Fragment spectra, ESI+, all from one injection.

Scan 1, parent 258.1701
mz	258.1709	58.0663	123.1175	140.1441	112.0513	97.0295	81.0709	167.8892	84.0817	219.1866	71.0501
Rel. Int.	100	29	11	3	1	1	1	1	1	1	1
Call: By mass alone: 140.1441 C9H18N+, 123.1175 C9H15+. No confident formula. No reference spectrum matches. tR 316 s.

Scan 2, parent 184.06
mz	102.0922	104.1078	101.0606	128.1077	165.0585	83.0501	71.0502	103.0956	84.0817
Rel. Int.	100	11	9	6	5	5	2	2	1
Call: By mass alone: 101.0606 C5H9O2+. No confident formula. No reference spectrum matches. tR 316 s.

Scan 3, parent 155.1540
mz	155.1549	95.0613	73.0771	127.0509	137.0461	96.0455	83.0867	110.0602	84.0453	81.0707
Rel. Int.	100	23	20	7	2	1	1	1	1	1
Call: By mass alone: 81.0707 C6H9+. No confident formula. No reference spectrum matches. tR 319 s.

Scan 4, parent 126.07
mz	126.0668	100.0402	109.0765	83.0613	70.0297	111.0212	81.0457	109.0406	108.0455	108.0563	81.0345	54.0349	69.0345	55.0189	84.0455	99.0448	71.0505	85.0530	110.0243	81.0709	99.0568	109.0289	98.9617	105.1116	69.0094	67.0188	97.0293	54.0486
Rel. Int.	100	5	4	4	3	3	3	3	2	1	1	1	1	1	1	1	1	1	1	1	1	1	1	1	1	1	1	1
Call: By mass alone: 99.0448 C5H7O2+, 97.0293 C5H5O2+, 81.0709 C6H9+, 81.0345 C5H5O+, 69.0345 C4H5O+, 67.0188 C4H3O+. No confident formula. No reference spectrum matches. tR 320 s.

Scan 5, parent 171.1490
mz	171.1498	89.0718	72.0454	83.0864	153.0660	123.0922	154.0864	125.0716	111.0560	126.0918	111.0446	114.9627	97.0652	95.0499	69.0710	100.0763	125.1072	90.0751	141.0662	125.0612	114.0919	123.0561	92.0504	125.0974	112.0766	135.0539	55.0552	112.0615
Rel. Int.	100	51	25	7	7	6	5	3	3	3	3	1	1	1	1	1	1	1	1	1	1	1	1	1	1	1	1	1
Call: By mass alone: 126.0918 C7H12NO+, 89.0718 C3H9N2O+, 83.0864 C6H11+, 72.0454 C3H6NO+. No confident formula. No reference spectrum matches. tR 322 s.

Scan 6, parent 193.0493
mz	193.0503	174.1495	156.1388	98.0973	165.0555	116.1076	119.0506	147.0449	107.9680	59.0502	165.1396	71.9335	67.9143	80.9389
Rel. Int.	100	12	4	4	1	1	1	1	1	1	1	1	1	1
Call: No confident formula. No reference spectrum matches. tR 322 s.

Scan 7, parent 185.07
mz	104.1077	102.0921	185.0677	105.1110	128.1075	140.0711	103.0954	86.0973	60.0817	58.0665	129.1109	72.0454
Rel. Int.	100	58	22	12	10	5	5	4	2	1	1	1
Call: By mass alone: 140.0711 C7H10NO2+, 104.1077 C5H14NO+, 102.0921 C5H12NO+. No confident formula. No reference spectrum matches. tR 323 s.

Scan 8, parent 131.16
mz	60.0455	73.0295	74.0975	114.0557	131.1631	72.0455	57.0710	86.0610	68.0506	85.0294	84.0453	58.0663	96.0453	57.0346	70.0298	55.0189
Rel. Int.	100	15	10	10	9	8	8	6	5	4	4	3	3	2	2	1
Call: No confident formula. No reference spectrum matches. tR 324 s.

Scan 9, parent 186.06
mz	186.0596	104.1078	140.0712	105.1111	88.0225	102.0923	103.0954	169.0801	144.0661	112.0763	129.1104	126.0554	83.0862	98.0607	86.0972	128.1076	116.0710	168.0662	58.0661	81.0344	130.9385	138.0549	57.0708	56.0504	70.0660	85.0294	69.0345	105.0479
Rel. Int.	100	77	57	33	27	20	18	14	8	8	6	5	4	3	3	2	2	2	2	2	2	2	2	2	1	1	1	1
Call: By mass alone: 140.0712 C7H10NO2+, 126.0554 C6H8NO2+, 112.0763 C6H10NO+, 83.0862 C6H11+. No confident formula. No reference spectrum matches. tR 324 s.

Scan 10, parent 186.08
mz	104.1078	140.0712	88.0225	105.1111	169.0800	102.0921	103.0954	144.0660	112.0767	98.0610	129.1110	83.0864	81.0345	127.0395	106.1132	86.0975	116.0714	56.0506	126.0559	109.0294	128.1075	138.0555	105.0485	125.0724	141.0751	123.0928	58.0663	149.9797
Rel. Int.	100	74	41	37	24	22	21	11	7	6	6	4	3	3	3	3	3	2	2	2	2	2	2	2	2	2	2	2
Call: By mass alone: 104.1078 C5H14NO+. No confident formula. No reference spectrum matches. tR 325 s.

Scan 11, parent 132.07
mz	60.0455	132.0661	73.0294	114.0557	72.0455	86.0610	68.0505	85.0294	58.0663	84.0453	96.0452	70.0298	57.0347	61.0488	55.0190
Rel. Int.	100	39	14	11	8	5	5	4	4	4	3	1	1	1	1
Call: No confident formula. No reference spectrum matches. tR 326 s.

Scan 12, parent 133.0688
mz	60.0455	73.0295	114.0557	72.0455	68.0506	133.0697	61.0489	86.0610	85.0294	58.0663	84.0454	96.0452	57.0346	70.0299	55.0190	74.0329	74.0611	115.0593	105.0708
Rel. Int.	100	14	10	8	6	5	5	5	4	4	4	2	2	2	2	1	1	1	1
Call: Ion formula C5H10NO3+; adduct and structure open. What was isolated is the M+1 isotope of that ion. tR 326 s.

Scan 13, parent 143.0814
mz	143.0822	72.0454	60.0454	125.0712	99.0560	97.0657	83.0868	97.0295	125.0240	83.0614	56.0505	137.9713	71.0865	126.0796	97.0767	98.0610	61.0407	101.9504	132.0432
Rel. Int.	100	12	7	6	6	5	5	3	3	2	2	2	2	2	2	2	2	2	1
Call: The ion at 72.0454 would be the monomer if this is a proton-bound dimer. By mass alone: 99.0560 C4H7N2O+, 98.0610 C5H8NO+, 97.0767 C5H9N2+, 97.0657 C6H9O+, 97.0295 C5H5O2+, 83.0614 C4H7N2+, 72.0454 C3H6NO+, 71.0865 C5H11+. No confident formula. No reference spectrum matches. tR 327 s.

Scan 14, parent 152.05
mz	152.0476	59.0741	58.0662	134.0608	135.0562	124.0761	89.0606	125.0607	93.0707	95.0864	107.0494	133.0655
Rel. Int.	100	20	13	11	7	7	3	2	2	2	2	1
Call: By mass alone: 89.0606 C4H9O2+. No confident formula. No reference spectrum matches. tR 328 s.

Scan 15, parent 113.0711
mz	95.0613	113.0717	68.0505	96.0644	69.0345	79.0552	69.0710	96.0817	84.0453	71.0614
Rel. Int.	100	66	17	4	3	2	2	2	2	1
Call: By mass alone: 95.0613 C5H7N2+. No confident formula. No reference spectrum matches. tR 329 s.

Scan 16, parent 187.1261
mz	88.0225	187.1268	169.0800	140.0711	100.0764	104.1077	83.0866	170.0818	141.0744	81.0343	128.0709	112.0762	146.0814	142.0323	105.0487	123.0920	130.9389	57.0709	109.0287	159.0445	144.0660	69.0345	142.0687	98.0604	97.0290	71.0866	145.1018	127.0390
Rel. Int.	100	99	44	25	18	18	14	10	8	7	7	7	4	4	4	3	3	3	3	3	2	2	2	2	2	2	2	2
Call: By mass alone: 83.0866 C6H11+. No confident formula. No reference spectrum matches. tR 330 s.

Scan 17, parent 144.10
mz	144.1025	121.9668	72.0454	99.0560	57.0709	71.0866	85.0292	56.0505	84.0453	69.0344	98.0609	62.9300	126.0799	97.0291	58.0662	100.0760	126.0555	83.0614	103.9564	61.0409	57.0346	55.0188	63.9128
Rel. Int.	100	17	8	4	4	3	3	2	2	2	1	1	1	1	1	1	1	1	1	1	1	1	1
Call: By mass alone: 100.0760 C5H10NO+, 99.0560 C4H7N2O+, 98.0609 C5H8NO+, 84.0453 C4H6NO+, 83.0614 C4H7N2+, 72.0454 C3H6NO+. No confident formula. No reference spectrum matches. tR 331 s.

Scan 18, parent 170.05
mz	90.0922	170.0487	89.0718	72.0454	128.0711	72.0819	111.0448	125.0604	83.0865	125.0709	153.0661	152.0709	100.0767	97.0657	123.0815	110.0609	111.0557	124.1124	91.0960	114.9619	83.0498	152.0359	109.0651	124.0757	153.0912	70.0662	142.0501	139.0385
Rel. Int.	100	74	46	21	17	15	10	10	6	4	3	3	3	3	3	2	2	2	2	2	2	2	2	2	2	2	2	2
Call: By mass alone: 90.0922 C4H12NO+. No confident formula. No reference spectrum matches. tR 334 s.

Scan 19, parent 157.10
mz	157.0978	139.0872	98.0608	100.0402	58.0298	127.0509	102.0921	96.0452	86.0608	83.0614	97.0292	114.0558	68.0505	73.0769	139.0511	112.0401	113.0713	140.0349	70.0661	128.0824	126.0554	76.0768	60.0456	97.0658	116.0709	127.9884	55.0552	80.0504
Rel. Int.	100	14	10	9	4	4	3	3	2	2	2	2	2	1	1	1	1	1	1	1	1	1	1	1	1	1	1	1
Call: By mass alone: 100.0402 C4H6NO2+, 97.0658 C6H9O+, 83.0614 C4H7N2+, 80.0504 C5H6N+, 73.0769 C3H9N2+, 70.0661 C4H8N+, 68.0505 C4H6N+, 55.0552 C4H7+. No confident formula. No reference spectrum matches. tR 336 s.

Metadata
Source: Microbacterium_sp
Mass spectrometer: Q Exactive
Preparation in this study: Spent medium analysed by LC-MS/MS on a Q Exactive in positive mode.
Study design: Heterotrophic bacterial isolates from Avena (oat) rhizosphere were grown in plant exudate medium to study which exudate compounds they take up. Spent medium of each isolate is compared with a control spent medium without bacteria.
This injection: strain: URHA0036; method: Q Exactive, positive mode, LC-MS/MS; treatment: bacterial isolate incubation in plant exudates; material: spent medium
Project: Avena isolates exudates uptake
